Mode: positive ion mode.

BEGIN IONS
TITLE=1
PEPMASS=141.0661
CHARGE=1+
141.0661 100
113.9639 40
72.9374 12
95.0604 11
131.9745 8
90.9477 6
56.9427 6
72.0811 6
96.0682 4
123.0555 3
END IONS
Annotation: Best ion formula, uncertain: C6H9N2O2+. Observed at 27 s.

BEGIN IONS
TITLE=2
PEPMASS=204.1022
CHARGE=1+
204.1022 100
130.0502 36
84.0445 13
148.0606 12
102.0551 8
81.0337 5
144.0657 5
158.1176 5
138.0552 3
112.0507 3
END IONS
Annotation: Best ion formula, uncertain: C12H14NO2+. This ion alone may not settle the call. Observed at 27 s.

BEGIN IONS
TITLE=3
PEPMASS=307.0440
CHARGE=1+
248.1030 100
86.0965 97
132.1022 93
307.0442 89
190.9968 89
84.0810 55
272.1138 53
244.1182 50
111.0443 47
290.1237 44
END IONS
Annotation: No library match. Formula: undetermined. By mass alone: 111.0443 C6H7O2+, 86.0965 C5H12N+, 84.0810 C5H10N+. Often a marker: 86.0965 (leucine or isoleucine immonium), 84.0810 (lysine or pipecolate immonium); isomers are possible. Observed at 28 s.

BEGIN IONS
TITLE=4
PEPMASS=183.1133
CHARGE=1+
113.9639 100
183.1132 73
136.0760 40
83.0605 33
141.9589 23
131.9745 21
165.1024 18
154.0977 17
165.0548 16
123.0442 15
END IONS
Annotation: Best ion formula, uncertain: C9H15N2O2+. A better scan would help confirm this. Observed at 28 s.

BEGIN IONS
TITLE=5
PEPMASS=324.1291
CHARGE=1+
145.0498 100 C6H9O4+
99.0442 88 C5H7O2+
69.0338 38 C4H5O+
83.0493 19 C5H7O+
127.0392 18 C6H7O3+
117.0548 12 C5H9O3+
146.0531 7
81.0337 6 C5H5O+
84.0809 6
85.0286 5 C4H5O2+
END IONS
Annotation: Best ion formula, uncertain: C12H22NO9+. Confidence 0.58. Observed at 29 s.

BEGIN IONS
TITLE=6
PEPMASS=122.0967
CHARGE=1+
122.0967 100 C8H12N+ precursor
93.0700 6 C7H9+ (loss of CH3N)
95.0492 3
96.0445 3
105.0700 3 C8H9+ (loss of NH3)
80.0496 2 C5H6N+ (loss of C3H6)
91.0543 2 C7H7+ (loss of CH5N)
107.0731 2 C7H9N+•
103.0544 2
95.0856 2 C7H11+ (loss of HCN)
END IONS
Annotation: Ion C8H12N+, likely [M+H]+ of C8H11N; structure open. Confidence 0.70. Observed at 30 s.

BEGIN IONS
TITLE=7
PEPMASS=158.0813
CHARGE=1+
158.0813 100 C7H12NO3+ precursor
112.0758 23 C6H10NO+ (loss of CH2O2)
140.0709 11 C7H10NO2+ (loss of H2O)
113.9638 9
100.0393 5 C4H6NO2+ (loss of C3H6O)
97.0649 4 C6H9O+ (loss of CH3NO2)
70.0655 3 C4H8N+ (loss of C3H4O3)
128.0344 3 C5H6NO3+ (loss of C2H6)
113.0710 2
131.9745 2
END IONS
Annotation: Ion C7H12NO3+, likely [M+H]+ of C7H11NO3; structure open. Confidence 0.73. Observed at 30 s.

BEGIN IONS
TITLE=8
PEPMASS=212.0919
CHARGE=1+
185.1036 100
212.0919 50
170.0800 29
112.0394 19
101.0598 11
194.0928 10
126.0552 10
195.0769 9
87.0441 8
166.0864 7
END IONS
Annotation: Ion formula C10H14NO4+; adduct and structure open. A better scan would help confirm this. Observed at 30 s.

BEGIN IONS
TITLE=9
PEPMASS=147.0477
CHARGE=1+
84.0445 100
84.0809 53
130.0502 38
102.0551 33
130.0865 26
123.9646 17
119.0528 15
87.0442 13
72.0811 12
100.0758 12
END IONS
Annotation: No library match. Formula: undetermined. Precursor loses CO to 119.0528. By mass alone: 87.0442 C4H7O2+, 84.0445 C4H6NO+. Often a marker: 84.0445 (glutamate or glutamine fragment); isomers are possible. Observed at 31 s.

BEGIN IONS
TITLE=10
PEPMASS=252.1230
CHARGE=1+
252.1231 100 C13H18NO4+ precursor
137.0461 73
152.0708 29 C8H10NO2+
101.0598 19 C5H9O2+
166.0864 15 C9H12NO2+ (loss of C4H6O2)
87.0442 12 C4H7O2+
55.0547 11 C4H7+
236.0918 9 C12H14NO4+ (loss of CH4)
153.1025 7
99.0442 7 C5H7O2+
END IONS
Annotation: Ion formula C13H18NO4+; adduct and structure open. Confidence 0.98. Observed at 31 s.

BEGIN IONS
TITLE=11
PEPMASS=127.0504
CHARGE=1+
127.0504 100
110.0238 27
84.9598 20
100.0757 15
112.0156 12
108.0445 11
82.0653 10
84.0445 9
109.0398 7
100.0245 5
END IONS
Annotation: [M+H]+ of C5H6N2O2; best candidate, uncertain: Thymine, Cc1cnc(O)nc1O. Observed at 32 s.

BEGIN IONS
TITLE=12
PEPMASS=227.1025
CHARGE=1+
70.0655 100 C4H8N+
209.0924 50 C10H13N2O3+ (loss of H2O)
181.0974 46 C9H13N2O2+ (loss of CH2O2)
210.1128 29
84.0445 22 C4H6NO+
227.1024 21 C10H15N2O4+ precursor
192.1022 13
209.1287 13
101.0598 10 C5H9O2+
164.1072 9
END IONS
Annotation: Likely Cyclo(Pro-Glu), O=C(O)CCC1NC(=O)C2CCCN2C1=O or a close isomer (C10H14N2O4, [M+H]+). Likely class: Carboxylic acids and derivatives. Confidence 0.74. Observed at 32 s.
Chance of each structure for C10H14N2O4 [M+H]+: Cyclo(Pro-Glu), O=C(O)CCC1NC(=O)C2CCCN2C1=O: 0.74 | other: 0.26

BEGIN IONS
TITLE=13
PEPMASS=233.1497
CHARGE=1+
74.0603 100 C3H8NO+
132.1022 35 C6H14NO2+
187.1445 26 C9H19N2O2+ (loss of CH2O2)
86.0965 26 C5H12N+
233.1496 15 C10H21N2O4+ precursor
56.0500 8 C3H6N+
101.0711 6 C4H9N2O+
215.1392 6 C10H19N2O3+ (loss of H2O)
216.1232 5 C10H18NO4+ (loss of NH3)
75.0637 4
END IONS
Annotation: Ion C10H21N2O4+, likely [M+H]+ of C10H20N2O4; structure open. Likely class: Carboxylic acids and derivatives. Confidence 0.97. Observed at 35 s.
Chance of each structure for C10H20N2O4 [M+H]+: Threonylleucine, CC(C)CC(NC(=O)C(N)C(C)O)C(=O)O: 0.30 | Thr-Ile, CCC(C)C(NC(=O)C(N)C(C)O)C(=O)O: 0.10 | other: 0.60

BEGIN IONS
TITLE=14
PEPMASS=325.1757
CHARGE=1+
325.1753 100 C16H25N2O5+ precursor
265.1550 60 C14H21N2O3+ (loss of C2H4O2)
100.0758 39 C5H10NO+
70.0655 36 C4H8N+
120.0810 27 C8H10N+
166.0863 25 C9H12NO2+
213.1237 24 C10H17N2O3+
101.0599 22 C5H9O2+
209.1287 18 C11H17N2O2+
111.0442 17 C6H7O2+
END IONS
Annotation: Best ion formula, uncertain: C16H25N2O5+. A better scan would help confirm this. Confidence 0.80. Observed at 36 s.

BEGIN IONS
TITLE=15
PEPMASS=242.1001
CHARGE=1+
242.1001 100 C9H17NNaO5+ precursor
86.0965 18 C5H12N+
197.1289 17
84.0445 13 C4H6NO+
112.0371 10 C3H7NNaO2+
153.0524 10 C6H10NaO3+ (loss of C3H7NO2)
132.1022 9 C6H14NO2+
224.0896 9 C9H15NNaO4+ (loss of H2O)
129.0661 7
225.1599 6
END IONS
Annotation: [M+Na]+ of C9H17NO5; best candidate, uncertain: pantothenic acid, CC(C)(CO)C(O)C(=O)NCCC(=O)O. Confidence 0.60. Observed at 36 s.
Chance of each structure for C9H17NO5 [M+Na]+: pantothenic acid, CC(C)(CO)C(O)C(=O)NCCC(=O)O: 0.60 | other: 0.40

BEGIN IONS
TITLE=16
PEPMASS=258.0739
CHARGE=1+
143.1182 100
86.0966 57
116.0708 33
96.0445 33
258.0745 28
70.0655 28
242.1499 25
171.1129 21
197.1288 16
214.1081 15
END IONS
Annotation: Ion formula C12H13NNaO4+; adduct and structure open. This ion alone may not settle the call. Observed at 37 s.

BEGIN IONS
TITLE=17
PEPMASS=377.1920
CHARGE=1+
341.1708 100 C16H25N2O6+ (loss of 2 H2O)
293.1497 90 C15H21N2O4+ (loss of CH8O4)
216.1232 86 C10H18NO4+
116.0708 44 C5H10NO2+
359.1812 28 C16H27N2O7+ (loss of H2O)
215.1391 27 C10H19N2O3+
150.0915 26 C9H12NO+
294.1528 19
72.0811 18 C4H10N+
342.1745 18
END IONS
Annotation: Ion C16H29N2O8+, likely [M+H]+ of C16H28N2O8; structure open. Likely class: Carboxylic acids and derivatives. Confidence 0.90. Observed at 39 s.
Chance of each structure for C16H28N2O8 [M+H]+: CC(C)C(NCC(=O)C(O)C(O)C(O)CO)C(=O)N1CCCC1C(=O)O (in silico): 0.09 | CC(C)C(NCC1(O)OC(CO)C(O)C1O)C(=O)N1CCCC1C(=O)O (in silico): 0.05 | other: 0.86

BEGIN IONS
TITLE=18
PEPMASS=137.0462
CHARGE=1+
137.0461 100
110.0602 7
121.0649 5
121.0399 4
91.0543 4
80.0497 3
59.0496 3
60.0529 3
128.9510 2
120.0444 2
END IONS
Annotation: Best ion formula, uncertain: C5H5N4O+. A better scan would help confirm this. Observed at 40 s.

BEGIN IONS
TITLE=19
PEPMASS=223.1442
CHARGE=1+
223.1442 100 C12H19N2O2+ precursor
107.0493 85 C7H7O+
118.0864 59 C5H12NO2+
101.0598 47 C5H9O2+
123.0919 37 C7H11N2+
206.0794 21
125.0712 17 C6H9N2O+ (loss of C6H10O)
120.0810 17 C8H10N+
55.0548 14 C4H7+
165.0548 12
END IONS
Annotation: Best ion formula, uncertain: C12H19N2O2+. Confidence 0.87. Observed at 40 s.

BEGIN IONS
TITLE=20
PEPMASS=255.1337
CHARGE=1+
255.1335 100 C12H19N2O4+ precursor
137.0601 29 C8H9O2+
238.1181 22
220.1080 17
192.1136 16
237.1233 14 C12H17N2O3+ (loss of H2O)
219.1131 14 C12H15N2O2+ (loss of 2 H2O)
101.0599 14 C5H9O2+
151.0755 12 C9H11O2+
181.0860 11 C10H13O3+ (loss of C2H6N2O)
END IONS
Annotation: Best ion formula, uncertain: C12H19N2O4+. Likely class: Carboxylic acids and derivatives. A better scan would help confirm this. Confidence 0.89. Observed at 40 s.

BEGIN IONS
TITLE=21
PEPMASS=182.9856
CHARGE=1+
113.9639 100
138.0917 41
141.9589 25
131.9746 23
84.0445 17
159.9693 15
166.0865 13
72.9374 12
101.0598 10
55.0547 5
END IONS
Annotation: Reads as inorganic or metal-containing ion. Confidence 0.80. Observed at 40 s.

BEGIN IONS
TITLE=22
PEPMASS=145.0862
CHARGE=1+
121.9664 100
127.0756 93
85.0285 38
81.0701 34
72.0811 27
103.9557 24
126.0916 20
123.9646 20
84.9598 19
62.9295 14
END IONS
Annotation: Ion C7H13O3+, likely [M+H]+ of C7H12O3; structure open. Some main peaks are unassigned, so the spectrum may be mixed. Observed at 41 s.

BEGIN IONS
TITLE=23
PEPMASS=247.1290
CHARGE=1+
86.0965 100 C5H12N+
132.1022 90 C6H14NO2+
88.0394 63 C3H6NO2+
201.1238 62 C9H17N2O3+ (loss of CH2O2)
116.0708 59 C5H10NO2+
166.0864 35 C9H12NO2+ (loss of CH7NO3)
141.1026 29 C7H13N2O+
212.0920 27 C10H14NO4+ (loss of H2O + NH3)
187.1079 21 C8H15N2O3+ (loss of C2H4O2)
184.0972 16 C9H14NO3+ (loss of CH5NO2)
END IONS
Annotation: Ion C10H19N2O5+, likely [M+H]+ of C10H18N2O5; structure open. Likely class: Carboxylic acids and derivatives. Confidence 0.97. Observed at 43 s.
Chance of each structure for C10H18N2O5 [M+H]+: aspartylleucine, CC(C)CC(NC(=O)C(N)CC(=O)O)C(=O)O: 0.30 | Asp-Ile, CCC(C)C(NC(=O)C(N)CC(=O)O)C(=O)O: 0.23 | other: 0.47

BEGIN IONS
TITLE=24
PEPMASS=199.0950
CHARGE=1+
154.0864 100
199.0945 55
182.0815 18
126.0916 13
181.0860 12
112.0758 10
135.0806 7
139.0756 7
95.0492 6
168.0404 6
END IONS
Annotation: Best ion formula, uncertain: C8H16NaO4+. This ion alone may not settle the call. Some main peaks are unassigned, so the spectrum may be mixed. Observed at 43 s.

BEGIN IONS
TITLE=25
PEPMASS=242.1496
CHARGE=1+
175.0968 100
87.0442 84 C4H7O2+
86.0965 47 C5H12N+
84.0445 40 C4H6NO+
242.1494 38 C11H20N3O3+ precursor
197.1290 37 C10H17N2O2+ (loss of CH3NO)
98.0965 36 C6H12N+
180.0657 33
132.1022 31 C6H14NO2+
82.0653 27 C5H8N+
END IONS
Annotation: Best ion formula, uncertain: C11H20N3O3+. A better scan would help confirm this. Confidence 0.82. Observed at 44 s.

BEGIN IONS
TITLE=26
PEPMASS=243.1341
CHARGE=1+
180.0658 100 C9H10NO3+ (loss of C2H9NO)
86.0966 37 C5H12N+
243.1337 34 C11H19N2O4+ precursor
156.1384 34 C9H18NO+ (loss of C2HNO3)
87.0442 32 C4H7O2+
152.0708 30 C8H10NO2+ (loss of C3H9NO2)
175.0967 30 C8H15O4+ (loss of C3H4N2)
84.0445 24 C4H6NO+
72.0811 23 C4H10N+
197.1288 23 C10H17N2O2+ (loss of CH2O2)
END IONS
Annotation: Ion C11H19N2O4+, likely [M+H]+ of C11H18N2O4; structure open. A better scan would help confirm this. Confidence 0.87. Observed at 44 s.

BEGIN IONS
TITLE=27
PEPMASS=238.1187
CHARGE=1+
238.1189 100 C11H16N3O3+ precursor
192.1023 98
220.1083 51 C11H14N3O2+ (loss of H2O)
152.0821 43 C7H10N3O+ (loss of C4H6O2)
109.0762 37 C6H9N2+
220.0970 35
221.1285 31
137.0462 26
122.0603 24 C7H8NO+
220.1447 21
END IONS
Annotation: Ion formula C11H16N3O3+; adduct and structure open. Confidence 0.94. Observed at 45 s.

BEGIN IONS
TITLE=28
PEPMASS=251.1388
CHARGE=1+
251.1389 100 C13H19N2O3+ precursor
233.1285 10 C13H17N2O2+ (loss of H2O)
137.0461 10
138.0529 5
101.0599 3 C5H9O2+
133.0763 3 C8H9N2+
154.0839 2
152.0707 2 C8H10NO2+ (loss of C5H9NO)
107.0493 2 C7H7O+
234.1127 2 C13H16NO3+ (loss of NH3)
END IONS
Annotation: Best ion formula, uncertain: C13H19N2O3+. A better scan would help confirm this. Confidence 0.86. Observed at 46 s.
Chance of each structure for C13H19N2O3 [M]+: O=C(O)CNC(=O)CCCCC[n+]1ccccc1 (in silico): 0.13 | other: 0.87

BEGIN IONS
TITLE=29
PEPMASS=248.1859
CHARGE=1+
116.0708 100
86.0965 77
185.1176 58 C10H17O3+ (loss of C2H9NO)
155.1068 55 C9H15O2+ (loss of C3H11NO2)
167.1067 48 C10H15O2+ (loss of C2H11NO2)
132.1022 42
224.9274 38
109.0650 31 C7H9O+
85.0649 31 C5H9O+
70.0654 29
END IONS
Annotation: Best ion formula, uncertain: C12H26NO4+. Confidence 0.78. Observed at 47 s.

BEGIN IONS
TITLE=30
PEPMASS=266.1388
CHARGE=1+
266.1388 100 C14H20NO4+ precursor
166.0864 47 C9H12NO2+
101.0598 21 C5H9O2+
55.0547 15 C4H7+
96.0445 10 C5H6NO+
83.0493 6 C5H7O+
167.0898 5
122.0715 3
88.0394 3 C3H6NO2+
90.0550 3 C3H8NO2+
END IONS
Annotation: Best ion formula, uncertain: C14H20NO4+. Confidence 0.83. Observed at 47 s.

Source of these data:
Organism: Homo sapiens
Mass spectrometer: Q Exactive
Study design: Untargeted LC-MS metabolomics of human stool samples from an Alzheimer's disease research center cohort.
Material: stool
Project: U19 Stanford ADRC Samples
